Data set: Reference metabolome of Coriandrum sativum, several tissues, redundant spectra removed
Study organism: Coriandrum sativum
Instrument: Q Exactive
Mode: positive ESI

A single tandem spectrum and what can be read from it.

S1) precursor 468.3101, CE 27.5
top: 91.0546 [C7H7+] 67.0549 [C5H7+] 167.0853 [C13H11+]
high: 179.0853 [C14H11+] 57.0707 [C4H9+] 165.0697 [C13H9+] 81.0704 [C6H9+] 181.1008 [C14H13+] 141.0696 [C11H9+] 79.0548 [C6H7+]
Result: Ion formula probably C29H42NO4+. Estimated probability 0.69.
